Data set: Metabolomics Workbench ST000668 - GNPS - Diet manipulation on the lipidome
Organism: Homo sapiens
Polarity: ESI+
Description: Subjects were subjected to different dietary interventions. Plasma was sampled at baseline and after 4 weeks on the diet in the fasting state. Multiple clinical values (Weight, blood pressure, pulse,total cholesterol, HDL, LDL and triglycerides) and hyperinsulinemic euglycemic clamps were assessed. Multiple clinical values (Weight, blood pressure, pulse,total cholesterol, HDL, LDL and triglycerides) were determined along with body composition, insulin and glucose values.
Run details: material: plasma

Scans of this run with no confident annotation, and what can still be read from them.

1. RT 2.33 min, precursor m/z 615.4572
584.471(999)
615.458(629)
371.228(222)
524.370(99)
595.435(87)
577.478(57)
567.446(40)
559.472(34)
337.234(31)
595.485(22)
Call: Ion formula probably C36H64NaO6+. This ion alone may not settle the call. Much of the strong signal is not assigned to this ion.

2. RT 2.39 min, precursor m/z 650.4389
546.351(999) C28H53NO7P+
650.436(434) C33H65NO9P+ (precursor)
487.278(405)
184.072(135) C5H15NO4P+
341.305(51) C21H41O3+
Call: Probably PS O-27:1, C33H64NO9P, as [M+H]+. A better scan would help confirm this.

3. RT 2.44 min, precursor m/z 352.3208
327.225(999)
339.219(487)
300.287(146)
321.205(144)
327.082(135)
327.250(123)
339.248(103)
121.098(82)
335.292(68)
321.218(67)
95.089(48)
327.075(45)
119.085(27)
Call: Ion formula probably C22H42NO2+. A better scan would help confirm this. Much of the strong signal is not assigned to this ion.

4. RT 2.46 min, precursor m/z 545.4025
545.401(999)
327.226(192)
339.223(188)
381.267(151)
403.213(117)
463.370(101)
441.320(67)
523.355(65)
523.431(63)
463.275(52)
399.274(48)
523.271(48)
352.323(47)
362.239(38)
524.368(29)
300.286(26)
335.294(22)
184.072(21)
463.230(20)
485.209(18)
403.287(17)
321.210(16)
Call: Ion formula probably C28H58NaO8+. This ion alone may not settle the call.

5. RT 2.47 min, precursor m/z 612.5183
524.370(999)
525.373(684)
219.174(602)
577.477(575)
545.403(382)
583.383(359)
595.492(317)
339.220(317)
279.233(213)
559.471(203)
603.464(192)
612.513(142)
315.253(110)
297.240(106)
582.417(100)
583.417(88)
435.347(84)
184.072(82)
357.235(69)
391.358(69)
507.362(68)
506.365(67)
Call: Ion formula probably C36H70NO6+. Much of the strong signal is not assigned to this ion.

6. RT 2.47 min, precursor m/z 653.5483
524.368(999)
525.371(882)
577.480(839) C36H65O5+ loss of C2H8N2O
583.385(574)
595.492(549) C36H67O6+ loss of C2H6N2
219.174(480) C15H23O+
279.231(377) C18H31O2+
559.473(363) C36H63O4+ loss of C2H10N2O2
545.405(319)
339.220(285) C22H29NO2+•
603.465(271)
297.243(201) C18H33O3+
435.346(191) C27H47O4+
612.512(189)
653.544(188) C38H73N2O6+ (precursor)
315.251(169) C18H35O4+
391.358(134) C26H47O2+
59.063(126)
612.420(123)
637.306(122)
405.370(120)
381.266(99)
Call: Ion formula probably C38H73N2O6+. This ion alone may not settle the call.

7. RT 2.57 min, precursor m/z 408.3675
195.121(999) C8H19O5+
133.086(452)
408.365(307) C22H50NO5+ (precursor)
391.344(304)
89.060(117)
149.021(117)
151.095(82) C6H15O4+
177.110(81)
Call: Tentatively 2-[2-[2-(2-tetradecoxyethoxy)ethoxy]ethoxy]ethanol, CCCCCCCCCCCCCCOCCOCCOCCOCCO or a related isomer (C22H46O5, [M+NH4]+).
Chance of each structure for C22H46O5 [M+NH4]+: 2-[2-[2-(2-tetradecoxyethoxy)ethoxy]ethoxy]ethanol, CCCCCCCCCCCCCCOCCOCCOCCOCCO (0.50); something else (0.50)

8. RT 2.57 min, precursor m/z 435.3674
195.123(999) C8H19O5+
391.341(470) C22H47O5+ loss of C2H4O
408.369(218)
133.085(120)
151.098(88)
391.292(68)
149.024(65)
177.112(37)
195.145(29)
Call: Ion formula probably C24H51O6+. This ion alone may not settle the call.

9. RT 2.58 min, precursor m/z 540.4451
540.446(999) C28H62NO8+ (precursor)
482.324(548)
195.122(498) C8H19O5+
327.201(464) C14H31O8+
341.303(386)
133.085(312)
391.341(302) C22H47O5+
177.111(161)
464.312(143)
408.367(139)
523.427(89)
505.434(88)
235.146(66)
435.340(50)
149.023(50)
283.176(45) C12H27O7+
310.312(45)
421.266(44)
89.060(43)
239.147(42)
151.096(35) C6H15O4+
331.145(33)
Call: Composition C28H62NO8+; not identified further.

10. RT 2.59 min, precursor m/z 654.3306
637.303(999) C33H51O8P2+ loss of NH3
581.242(641) C29H43O8P2+ loss of C4H11N
654.330(317) C33H54NO8P2+ (precursor)
525.180(157) C25H35O8P2+
546.352(53)
393.087(42) C15H23O8P2+
638.953(38)
337.024(31)
487.278(27)
469.117(24)
635.264(22)
Call: Tentatively CC(C)(C)c1ccc(OP2(=O)OCC3(CO2)COP(=O)(Oc2ccc(C(C)(C)C)cc2C(C)(C)C)OC3)c(C(C)(C)C)c1 (C33H50O8P2, [M+NH4]+).
Chance of each structure for C33H50O8P2 [M+NH4]+: CC(C)(C)c1ccc(OP2(=O)OCC3(CO2)COP(=O)(Oc2ccc(C(C)(C)C)cc2C(C)(C)C)OC3)c(C(C)(C)C)c1 (0.63); something else (0.37)

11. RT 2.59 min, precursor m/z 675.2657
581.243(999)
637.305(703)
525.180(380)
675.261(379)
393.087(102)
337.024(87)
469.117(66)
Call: Ion formula probably C33H50KO8P2+.

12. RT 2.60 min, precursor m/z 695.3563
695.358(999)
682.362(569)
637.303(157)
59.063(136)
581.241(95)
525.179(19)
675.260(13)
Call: Ion formula probably C35H57N2O8P2+. This ion alone may not settle the call.

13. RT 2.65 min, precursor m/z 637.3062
637.303(999) C33H51O8P2+ (precursor)
581.241(541) C29H43O8P2+ loss of C4H8
525.179(139) C25H35O8P2+
393.085(40) C15H23O8P2+
337.023(38) C11H15O8P2+
469.116(24) C21H27O8P2+
Call: Ion formula probably C33H51O8P2+. This ion alone may not settle the call.

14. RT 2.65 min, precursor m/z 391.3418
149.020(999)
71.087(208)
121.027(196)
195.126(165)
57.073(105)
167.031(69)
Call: Ion formula probably C22H47O5+. A better scan would help confirm this. Much of the strong signal is not assigned to this ion.

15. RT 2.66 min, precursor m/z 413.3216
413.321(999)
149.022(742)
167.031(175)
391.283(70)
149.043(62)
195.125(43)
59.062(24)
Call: Ion formula probably C22H46NaO5+. This ion alone may not settle the call.

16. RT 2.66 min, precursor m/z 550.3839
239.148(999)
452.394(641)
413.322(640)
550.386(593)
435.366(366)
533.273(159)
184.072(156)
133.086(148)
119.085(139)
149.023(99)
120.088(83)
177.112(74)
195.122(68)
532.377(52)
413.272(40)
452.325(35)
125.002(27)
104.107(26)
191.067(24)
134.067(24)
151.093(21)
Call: Ion formula probably C28H57NO7P+. A better scan would help confirm this.

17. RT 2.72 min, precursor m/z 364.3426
151.096(999) C6H15O4+
347.314(183) C20H43O4+ loss of NH3
364.341(129) C20H46NO4+ (precursor)
89.060(66)
133.086(50)
Call: Likely 2-[2-(2-tetradecoxyethoxy)ethoxy]ethanol, CCCCCCCCCCCCCCOCCOCCOCCO or a close isomer (C20H42O4, [M+NH4]+).
Chance of each structure for C20H42O4 [M+NH4]+: 2-[2-(2-tetradecoxyethoxy)ethoxy]ethanol, CCCCCCCCCCCCCCOCCOCCOCCO (0.72); something else (0.28)

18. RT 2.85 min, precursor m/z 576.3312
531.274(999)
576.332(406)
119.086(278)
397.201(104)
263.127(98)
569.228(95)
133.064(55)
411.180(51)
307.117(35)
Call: Precursor loses C2H7N to 531.274. Fragments with one fitting formula: 119.086 C9H11+. Ranked ion formulas (unconfirmed): C35H46NO6+, score 0.22. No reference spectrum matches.

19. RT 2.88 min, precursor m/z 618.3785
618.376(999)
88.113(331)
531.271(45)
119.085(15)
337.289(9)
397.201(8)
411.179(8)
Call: Fragments with one fitting formula: 88.113 C5H14N+. Ranked ion formulas (unconfirmed): C38H52NO6+, score 0.49. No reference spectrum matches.

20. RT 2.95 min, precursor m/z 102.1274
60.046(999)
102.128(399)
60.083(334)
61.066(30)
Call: Ion formula probably C6H16N+. Much of the strong signal is not assigned to this ion.

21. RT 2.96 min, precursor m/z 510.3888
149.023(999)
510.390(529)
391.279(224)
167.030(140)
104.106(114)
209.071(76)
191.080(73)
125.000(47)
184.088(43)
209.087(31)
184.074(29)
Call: Composition C26H57NO6P+; not identified further. A better scan would help confirm this.

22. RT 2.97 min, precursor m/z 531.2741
119.086(999) C9H11+
531.271(693) C33H39O6+ (precursor)
133.064(188) C9H9O+
510.393(136)
149.022(72)
397.199(68) C24H29O5+
263.128(63) C15H19O4+
411.178(57) C24H27O6+
307.115(37)
117.069(28)
184.071(26)
510.353(24)
135.079(21)
235.145(20)
Call: Ion formula probably C33H39O6+. This ion alone may not settle the call.
